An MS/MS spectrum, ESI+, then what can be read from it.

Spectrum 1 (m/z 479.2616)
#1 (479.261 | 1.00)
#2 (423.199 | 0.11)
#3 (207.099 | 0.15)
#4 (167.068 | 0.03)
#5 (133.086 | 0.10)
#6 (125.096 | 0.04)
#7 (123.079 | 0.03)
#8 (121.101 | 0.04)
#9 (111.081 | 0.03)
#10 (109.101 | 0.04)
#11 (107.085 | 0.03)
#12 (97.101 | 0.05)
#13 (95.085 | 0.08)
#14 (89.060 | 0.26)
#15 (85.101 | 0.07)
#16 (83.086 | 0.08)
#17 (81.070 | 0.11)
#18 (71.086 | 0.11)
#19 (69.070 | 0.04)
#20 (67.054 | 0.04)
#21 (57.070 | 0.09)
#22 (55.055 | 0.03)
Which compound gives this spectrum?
Tentatively CC(C)(C)OC(=O)CCOCCOCCOCCOCCOCCOCc1ccccc1 (C24H40O8, [M+Na]+). A better scan would help confirm this. Estimated probability 0.53. Observed at 7.8 min.
Peak assignments: 479.261: precursor | 423.199: C20H32NaO8+ (C4H8 lost) | 207.099: C10H16NaO3+ | 167.068: C7H12NaO3+ | 133.086: C6H13O3+ | 125.096: C8H13O+ | 123.079: C6H12NaO+ | 111.081: C7H11O+ | 109.101: C8H13+ | 107.085: C8H11+ | 97.101: C7H13+ | 95.085: C7H11+ | 89.060: C4H9O2+ | 85.101: C6H13+ | 83.086: C6H11+ | 81.070: C6H9+ | 71.086: C5H11+ | 69.070: C5H9+ | 67.054: C5H7+ | 57.070: C4H9+ | 55.055: C4H7+
Structure candidates for C24H40O8 [M+Na]+, most likely first: CC(C)(C)OC(=O)CCOCCOCCOCCOCCOCCOCc1ccccc1 0.53 | none of these 0.47

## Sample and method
Source given for the study: environmental samples
Acquired on: Q Exactive
Method: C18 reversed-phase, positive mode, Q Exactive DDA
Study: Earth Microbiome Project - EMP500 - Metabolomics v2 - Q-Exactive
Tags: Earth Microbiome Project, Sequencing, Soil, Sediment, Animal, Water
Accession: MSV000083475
